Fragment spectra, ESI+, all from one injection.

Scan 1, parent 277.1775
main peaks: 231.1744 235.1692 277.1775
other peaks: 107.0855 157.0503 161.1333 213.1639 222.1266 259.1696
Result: Low-mass fragments fit 107.0855 C8H11+. tR 247 s.

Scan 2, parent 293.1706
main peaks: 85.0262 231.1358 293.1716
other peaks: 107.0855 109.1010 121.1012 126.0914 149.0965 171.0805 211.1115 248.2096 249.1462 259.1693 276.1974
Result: Low-mass fragments fit 121.1012 C9H13+, 109.1010 C8H13+. tR 230 s.

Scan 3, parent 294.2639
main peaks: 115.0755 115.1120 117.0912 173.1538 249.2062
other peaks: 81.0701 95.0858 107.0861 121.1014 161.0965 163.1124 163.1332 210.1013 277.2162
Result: Likely formula C15H32O4 ([M+NH4]+, ion C15H36NO4+). tR 242 s.
Peak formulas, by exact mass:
- 81.0701 = C6H9+
- 95.0858 = C7H11+ (loss of C8H25NO4)
- 107.0861 = C8H11+ (loss of C7H25NO4)
- 115.0755 = C6H11O2+ (loss of C9H25NO2)
- 115.1120 = C7H15O+ (loss of C8H21NO3)
- 117.0912 = C6H13O2+ (loss of C9H23NO2)
- 121.1014 = C9H13+ (loss of C6H23NO4)
- 163.1332 = C8H19O3+ (loss of C7H17NO)
- 249.2062 = C13H29O4+ (loss of C2H7N)
Structure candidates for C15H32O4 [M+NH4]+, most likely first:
- 0.11 1-[2-[2-(2-ethoxypropoxy)propoxy]propoxy]butane, CCCCOCC(C)OCC(C)OCC(C)OCC
- 0.89 not listed

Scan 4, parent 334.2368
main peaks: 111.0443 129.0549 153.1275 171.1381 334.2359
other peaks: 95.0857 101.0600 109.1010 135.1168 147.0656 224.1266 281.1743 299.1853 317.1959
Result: Tentative composition C18H33NNaO3+. Another ion of the same compound would help confirm this. tR 256 s.
Peak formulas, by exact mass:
- 95.0857 = C7H11+
- 101.0600 = C5H9O2+
- 109.1010 = C8H13+
- 111.0443 = C6H7O2+
- 129.0549 = C6H9O3+
- 135.1168 = C10H15+ (loss of C8H18NNaO3)
- 153.1275 = C10H17O+ (loss of C8H16NNaO2)
- 171.1381 = C10H19O2+ (loss of C8H14NNaO)
- 224.1266 = C10H19NNaO3+ (loss of C8H14)
- 334.2359 = C18H33NNaO3+ (precursor)

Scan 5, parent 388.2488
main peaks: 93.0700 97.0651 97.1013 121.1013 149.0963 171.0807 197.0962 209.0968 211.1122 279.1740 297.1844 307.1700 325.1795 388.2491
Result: Likely formula C23H30O4 ([M+NH4]+, ion C23H34NO4+). tR 269 s.
Peak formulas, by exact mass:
- 93.0700 = C7H9+
- 97.0651 = C6H9O+
- 97.1013 = C7H13+
- 121.1013 = C9H13+
- 149.0963 = C10H13O+
- 171.0807 = C12H11O+
- 197.0962 = C14H13O+ (loss of C9H21NO3)
- 209.0968 = C15H13O+ (loss of C8H21NO3)
- 211.1122 = C15H15O+ (loss of C8H19NO3)
- 279.1740 = C20H23O+ (loss of C3H11NO3)
- 297.1844 = C20H25O2+ (loss of C3H9NO2)
- 307.1700 = C21H23O2+ (loss of C2H11NO2)
- 325.1795 = C21H25O3+ (loss of C2H9NO)
- 388.2491 = C23H34NO4+ (precursor)

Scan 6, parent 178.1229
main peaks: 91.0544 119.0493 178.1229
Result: The ion is C11H16NO+. tR 242 s.
Peak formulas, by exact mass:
- 91.0544 = C7H7+ (loss of C4H9NO)
- 119.0493 = C8H7O+ (loss of C3H9N)
- 178.1229 = C11H16NO+ (precursor)
Structure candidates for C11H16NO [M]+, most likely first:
- 0.28 trimethyl(phenacyl)azanium, C[N+](C)(C)CC(=O)c1ccccc1
- 0.18 (2-formylphenyl)methyl-trimethylazanium, C[N+](C)(C)Cc1ccccc1C=O
- 0.13 [(E)-2-(4-hydroxyphenyl)ethenyl]-trimethylazanium, C[N+](C)(C)C=Cc1ccc(O)cc1
- 0.05 trimethyl-(4-methylbenzoyl)azanium, Cc1ccc(C(=O)[N+](C)(C)C)cc1
- 0.36 not listed

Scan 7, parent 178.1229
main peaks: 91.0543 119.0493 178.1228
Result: The ion is C11H16NO+. tR 272 s.
Peak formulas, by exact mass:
- 91.0543 = C7H7+ (loss of C4H9NO)
- 119.0493 = C8H7O+ (loss of C3H9N)
- 178.1228 = C11H16NO+ (precursor)
Structure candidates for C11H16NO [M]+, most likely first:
- 0.28 trimethyl(phenacyl)azanium, C[N+](C)(C)CC(=O)c1ccccc1
- 0.18 (2-formylphenyl)methyl-trimethylazanium, C[N+](C)(C)Cc1ccccc1C=O
- 0.13 [(E)-2-(4-hydroxyphenyl)ethenyl]-trimethylazanium, C[N+](C)(C)C=Cc1ccc(O)cc1
- 0.05 trimethyl-(4-methylbenzoyl)azanium, Cc1ccc(C(=O)[N+](C)(C)C)cc1
- 0.36 not listed

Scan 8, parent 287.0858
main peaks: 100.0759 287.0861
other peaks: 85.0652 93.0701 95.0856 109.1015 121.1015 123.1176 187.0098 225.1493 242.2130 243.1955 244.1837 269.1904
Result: Low-mass fragments fit 121.1015 C9H13+, 95.0856 C7H11+, 93.0701 C7H9+. Tentative formulas, best first: C15H15N2O2S+ (64% of fragment height). tR 259 s.

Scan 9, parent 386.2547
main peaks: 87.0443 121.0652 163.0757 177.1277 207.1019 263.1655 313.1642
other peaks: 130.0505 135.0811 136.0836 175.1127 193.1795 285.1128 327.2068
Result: Likely Cc1cc(CCC(=O)OCCOCCOCCO)cc(C(C)(C)C)c1O (C20H32O6, [M+NH4]+). tR 261 s.
Peak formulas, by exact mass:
- 87.0443 = C4H7O2+
- 121.0652 = C8H9O+
- 163.0757 = C10H11O2+
- 177.1277 = C12H17O+ from *Cc1cc(C)c(O)c(C(C)(C)C)c1
- 207.1019 = C12H15O3+ (loss of C8H21NO3)
- 313.1642 = C16H25O6+ from *c1cc(CCC(=O)OCCOCCOCCO)cc(C)c1O
Structure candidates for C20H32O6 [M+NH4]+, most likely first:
- 0.71 Cc1cc(CCC(=O)OCCOCCOCCO)cc(C(C)(C)C)c1O
- 0.29 not listed

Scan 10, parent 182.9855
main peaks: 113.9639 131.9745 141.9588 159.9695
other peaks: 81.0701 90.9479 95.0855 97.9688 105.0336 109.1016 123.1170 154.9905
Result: Likely inorganic or metal-containing ion. tR 259 s.

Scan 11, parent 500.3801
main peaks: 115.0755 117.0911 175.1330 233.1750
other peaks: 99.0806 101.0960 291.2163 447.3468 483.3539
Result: Likely PPG (8), CC(O)COC(C)COC(C)COC(C)COC(C)COC(C)COC(C)COC(C)CO (C24H50O9, [M+NH4]+). tR 233 s.
Peak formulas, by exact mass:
- 115.0755 = C6H11O2+
- 117.0911 = C6H13O2+
- 175.1330 = C9H19O3+
- 233.1750 = C12H25O4+
- 483.3539 = C24H51O9+ (loss of NH3)
Structure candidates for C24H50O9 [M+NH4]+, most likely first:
- 0.77 PPG (8), CC(O)COC(C)COC(C)COC(C)COC(C)COC(C)COC(C)COC(C)CO
- 0.05 OCCCOCCCOCCCOCCCOCCCOCCCOCCCOCCCO
- 0.04 CC(O)COC(C)COC(C)COC(C)COCC(C)OCC(C)OCC(C)OCC(C)O
- 0.14 not listed

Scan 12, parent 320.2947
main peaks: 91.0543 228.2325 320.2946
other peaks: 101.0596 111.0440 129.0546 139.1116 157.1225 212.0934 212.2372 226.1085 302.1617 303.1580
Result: Likely formula C21H38NO ([M]+, ion C21H38NO+). Likely class: Benzene and substituted derivatives. tR 236 s.
Peak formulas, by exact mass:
- 91.0543 = C7H7+
- 139.1116 = C9H15O+ (loss of C12H23N)
- 212.2372 = C14H30N+ (loss of C7H8O)
- 228.2325 = C14H30NO+ (loss of C7H8)
- 320.2946 = C21H38NO+ (precursor)
Structure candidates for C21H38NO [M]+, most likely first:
- 0.48 benzyl-(12-hydroxydodecyl)-dimethylazanium, C[N+](C)(CCCCCCCCCCCCO)Cc1ccccc1
- 0.12 benzyl-(2-hydroxydodecyl)-dimethylazanium, CCCCCCCCCCC(O)C[N+](C)(C)Cc1ccccc1
- 0.10 benzyl-(11-hydroxydodecyl)-dimethylazanium, CC(O)CCCCCCCCCC[N+](C)(C)Cc1ccccc1
- 0.30 not listed

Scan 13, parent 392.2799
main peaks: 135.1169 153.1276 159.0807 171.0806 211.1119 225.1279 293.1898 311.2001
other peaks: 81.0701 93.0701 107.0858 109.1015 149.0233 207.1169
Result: Tentative composition C23H38NO4+. tR 228 s.
Peak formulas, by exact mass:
- 81.0701 = C6H9+
- 93.0701 = C7H9+
- 135.1169 = C10H15+
- 149.0233 = C8H5O3+
- 153.1276 = C10H17O+
- 159.0807 = C11H11O+
- 171.0806 = C12H11O+
- 211.1119 = C15H15O+ (loss of C8H23NO3)
- 293.1898 = C21H25O+ (loss of C2H13NO3)
- 311.2001 = C21H27O2+ (loss of C2H11NO2)

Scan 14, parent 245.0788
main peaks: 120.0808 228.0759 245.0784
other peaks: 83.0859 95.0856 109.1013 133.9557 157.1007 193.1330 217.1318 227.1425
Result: Low-mass fragments fit 157.1007 C12H13+, 109.1013 C8H13+, 95.0856 C7H11+, 83.0859 C6H11+. tR 264 s.

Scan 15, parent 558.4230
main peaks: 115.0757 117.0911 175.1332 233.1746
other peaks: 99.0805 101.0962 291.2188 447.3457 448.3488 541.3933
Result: [M+NH4]+ of C27H56O10; best candidate, uncertain: PPG (9), CC(O)COC(C)COC(C)COC(C)COC(C)COC(C)COC(C)COC(C)COC(C)CO. tR 252 s.
Peak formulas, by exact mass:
- 115.0757 = C6H11O2+
- 117.0911 = C6H13O2+
- 175.1332 = C9H19O3+
- 233.1746 = C12H25O4+
- 541.3933 = C27H57O10+ (loss of NH3)
Structure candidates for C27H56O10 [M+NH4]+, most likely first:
- 0.67 PPG (9), CC(O)COC(C)COC(C)COC(C)COC(C)COC(C)COC(C)COC(C)COC(C)CO
- 0.33 not listed

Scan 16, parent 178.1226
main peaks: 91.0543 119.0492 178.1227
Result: The ion is C11H16NO+. tR 230 s.
Peak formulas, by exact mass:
- 91.0543 = C7H7+ (loss of C4H9NO)
- 119.0492 = C8H7O+ (loss of C3H9N)
- 178.1227 = C11H16NO+ (precursor)
Structure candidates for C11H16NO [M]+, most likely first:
- 0.28 trimethyl(phenacyl)azanium, C[N+](C)(C)CC(=O)c1ccccc1
- 0.18 (2-formylphenyl)methyl-trimethylazanium, C[N+](C)(C)Cc1ccccc1C=O
- 0.13 [(E)-2-(4-hydroxyphenyl)ethenyl]-trimethylazanium, C[N+](C)(C)C=Cc1ccc(O)cc1
- 0.05 trimethyl-(4-methylbenzoyl)azanium, Cc1ccc(C(=O)[N+](C)(C)C)cc1
- 0.36 not listed

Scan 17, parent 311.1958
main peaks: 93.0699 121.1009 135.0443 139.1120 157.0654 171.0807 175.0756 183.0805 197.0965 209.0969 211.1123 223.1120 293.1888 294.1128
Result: Low-mass fragments fit 121.1009 C9H13+, 93.0699 C7H9+. tR 250 s.

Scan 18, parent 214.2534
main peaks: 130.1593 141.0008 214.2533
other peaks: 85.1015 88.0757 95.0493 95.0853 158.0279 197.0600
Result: Likely formula C14H31N ([M+H]+, ion C14H32N+). Likely class: Organonitrogen compounds. tR 253 s.
Peak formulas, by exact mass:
- 85.1015 = C6H13+ (loss of C8H19N)
- 130.1593 = C8H20N+ (loss of C6H12)
- 214.2533 = C14H32N+ (precursor)
Structure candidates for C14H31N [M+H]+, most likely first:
- 0.37 N-(3-methylpentan-2-yl)octan-1-amine, CCCCCCCCNC(C)C(C)CC
- 0.04 N-hexan-2-yloctan-1-amine, CCCCCCCCNC(C)CCCC
- 0.59 not listed

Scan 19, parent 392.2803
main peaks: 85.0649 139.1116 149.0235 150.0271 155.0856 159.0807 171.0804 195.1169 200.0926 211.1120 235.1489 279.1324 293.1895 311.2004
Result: Tentative composition C23H38NO4+. tR 253 s.
Peak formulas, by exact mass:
- 85.0649 = C5H9O+
- 139.1116 = C9H15O+
- 149.0235 = C8H5O3+
- 155.0856 = C12H11+
- 159.0807 = C11H11O+
- 171.0804 = C12H11O+
- 195.1169 = C15H15+ (loss of C8H23NO4)
- 200.0926 = C9H14NO4+ (loss of C14H24)
- 211.1120 = C15H15O+ (loss of C8H23NO3)
- 293.1895 = C21H25O+ (loss of C2H13NO3)
- 311.2004 = C21H27O2+ (loss of C2H11NO2)

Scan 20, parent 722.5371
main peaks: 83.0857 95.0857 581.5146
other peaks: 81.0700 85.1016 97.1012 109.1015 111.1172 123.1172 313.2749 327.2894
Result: Tentative composition C38H77NO9P+. tR 250 s.
Peak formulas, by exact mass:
- 81.0700 = C6H9+
- 83.0857 = C6H11+
- 85.1016 = C6H13+
- 95.0857 = C7H11+
- 97.1012 = C7H13+
- 109.1015 = C8H13+
- 123.1172 = C9H15+
- 327.2894 = C20H39O3+
- 581.5146 = C36H69O5+ (loss of C2H8NO4P)

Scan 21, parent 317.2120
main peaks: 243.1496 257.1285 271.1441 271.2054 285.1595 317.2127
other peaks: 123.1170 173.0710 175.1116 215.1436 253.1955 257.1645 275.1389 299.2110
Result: Tentative composition C20H29O3+. Much of the strong signal is not assigned to this ion. tR 249 s.

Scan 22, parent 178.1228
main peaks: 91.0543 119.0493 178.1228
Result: The ion is C11H16NO+. tR 236 s.
Peak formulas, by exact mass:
- 91.0543 = C7H7+ (loss of C4H9NO)
- 119.0493 = C8H7O+ (loss of C3H9N)
- 178.1228 = C11H16NO+ (precursor)
Structure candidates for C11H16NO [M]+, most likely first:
- 0.28 trimethyl(phenacyl)azanium, C[N+](C)(C)CC(=O)c1ccccc1
- 0.18 (2-formylphenyl)methyl-trimethylazanium, C[N+](C)(C)Cc1ccccc1C=O
- 0.13 [(E)-2-(4-hydroxyphenyl)ethenyl]-trimethylazanium, C[N+](C)(C)C=Cc1ccc(O)cc1
- 0.05 trimethyl-(4-methylbenzoyl)azanium, Cc1ccc(C(=O)[N+](C)(C)C)cc1
- 0.36 not listed

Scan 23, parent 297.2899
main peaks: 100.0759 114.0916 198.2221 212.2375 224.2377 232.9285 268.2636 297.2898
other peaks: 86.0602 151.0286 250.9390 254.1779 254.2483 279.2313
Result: Tentative composition C18H37N2O+. The call may need more than this one scan. tR 274 s.
Peak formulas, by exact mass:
- 86.0602 = C4H8NO+
- 100.0759 = C5H10NO+ (loss of C13H27N)
- 114.0916 = C6H12NO+ (loss of C12H25N)
- 198.2221 = C13H28N+ (loss of C5H9NO)
- 212.2375 = C14H30N+ (loss of C4H7NO)
- 224.2377 = C15H30N+ (loss of C3H7NO)
- 254.2483 = C16H32NO+ (loss of C2H5N)
- 268.2636 = C17H34NO+ (loss of CH3N)
- 297.2898 = C18H37N2O+ (precursor)

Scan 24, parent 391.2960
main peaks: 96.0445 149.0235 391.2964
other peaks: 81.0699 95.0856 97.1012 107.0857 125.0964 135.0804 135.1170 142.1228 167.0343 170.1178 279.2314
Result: Tentative composition C23H39N2O3+. A better scan would help confirm this. tR 234 s.
Peak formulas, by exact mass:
- 81.0699 = C6H9+
- 95.0856 = C7H11+
- 96.0445 = C5H6NO+
- 97.1012 = C7H13+
- 107.0857 = C8H11+
- 125.0964 = C8H13O+
- 135.0804 = C9H11O+
- 142.1228 = C8H16NO+
- 149.0235 = C8H5O3+
- 170.1178 = C9H16NO2+
- 279.2314 = C18H31O2+ (loss of C5H8N2O)
- 391.2964 = C23H39N2O3+ (precursor)

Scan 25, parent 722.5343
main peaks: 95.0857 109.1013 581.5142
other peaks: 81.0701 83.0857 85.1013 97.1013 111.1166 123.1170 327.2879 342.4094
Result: Tentative composition C38H77NO9P+. tR 228 s.
Peak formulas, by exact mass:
- 81.0701 = C6H9+
- 83.0857 = C6H11+
- 95.0857 = C7H11+
- 97.1013 = C7H13+
- 109.1013 = C8H13+
- 327.2879 = C20H39O3+
- 581.5142 = C36H69O5+ (loss of C2H8NO4P)

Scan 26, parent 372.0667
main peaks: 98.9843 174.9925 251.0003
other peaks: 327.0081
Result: Tentative formulas, best first: C15H19NO6PS+ (78% of fragment height). tR 279 s.

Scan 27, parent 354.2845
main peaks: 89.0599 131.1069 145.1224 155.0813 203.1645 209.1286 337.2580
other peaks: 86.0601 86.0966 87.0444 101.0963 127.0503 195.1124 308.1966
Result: Tentative composition C17H40NO6+. A better scan would help confirm this. tR 239 s.
Peak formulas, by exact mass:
- 87.0444 = C4H7O2+
- 89.0599 = C4H9O2+
- 101.0963 = C6H13O+
- 131.1069 = C7H15O2+
- 145.1224 = C8H17O2+
- 337.2580 = C17H37O6+ (loss of NH3)
Structure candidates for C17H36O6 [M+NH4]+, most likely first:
- 0.31 CCOCC(C)OCC(C)OCC(C)OCC(C)OCC(C)O
- 0.05 CCOC(C)COC(C)COC(C)COC(C)COC(C)CO
- 0.64 not listed

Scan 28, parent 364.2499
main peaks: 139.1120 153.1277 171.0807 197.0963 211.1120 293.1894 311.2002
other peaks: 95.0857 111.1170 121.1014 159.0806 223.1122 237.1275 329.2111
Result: Tentative composition C21H34NO4+. A better scan would help confirm this. tR 243 s.
Peak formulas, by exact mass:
- 95.0857 = C7H11+
- 111.1170 = C8H15+
- 139.1120 = C9H15O+
- 153.1277 = C10H17O+
- 159.0806 = C11H11O+
- 171.0807 = C12H11O+ (loss of C9H23NO3)
- 197.0963 = C14H13O+ (loss of C7H21NO3)
- 293.1894 = C21H25O+ (loss of H9NO3)
- 311.2002 = C21H27O2+ (loss of 2 H2O + NH3)
- 329.2111 = C21H29O3+ (loss of H2O + NH3)

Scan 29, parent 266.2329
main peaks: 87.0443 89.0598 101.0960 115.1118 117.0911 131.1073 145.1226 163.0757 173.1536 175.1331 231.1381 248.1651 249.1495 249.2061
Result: Tentatively Tri(propylene glycol) butyl ether, CCCCOCC(C)OCC(C)OCC(C)O or a related isomer (C13H28O4, [M+NH4]+). tR 237 s.
Peak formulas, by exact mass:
- 87.0443 = C4H7O2+ (loss of C9H25NO2)
- 89.0598 = C4H9O2+ (loss of C9H23NO2)
- 101.0960 = C6H13O+ (loss of C7H19NO3)
- 115.1118 = C7H15O+ (loss of C6H17NO3)
- 117.0911 = C6H13O2+ (loss of C7H19NO2)
- 131.1073 = C7H15O2+ (loss of C6H17NO2)
- 145.1226 = C8H17O2+ (loss of C5H15NO2)
- 173.1536 = C10H21O2+ (loss of C3H11NO2)
- 249.2061 = C13H29O4+ (loss of NH3)
Structure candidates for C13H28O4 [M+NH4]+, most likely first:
- 0.23 3-[3-(3-butoxypropoxy)propoxy]propan-1-ol, CCCCOCCCOCCCOCCCO
- 0.05 Tri(propylene glycol) butyl ether, CCCCOCC(C)OCC(C)OCC(C)O
- 0.72 not listed

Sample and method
Sample origin: Amycolatopsis
Mass spectrometer: Q-Exactive
Study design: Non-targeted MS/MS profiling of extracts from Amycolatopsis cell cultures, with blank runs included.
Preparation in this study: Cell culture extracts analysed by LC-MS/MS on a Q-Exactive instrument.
Material: cell culture extract
Method: Q-Exactive LC-MS/MS
Project: Amycolatopsis Extracts
Repository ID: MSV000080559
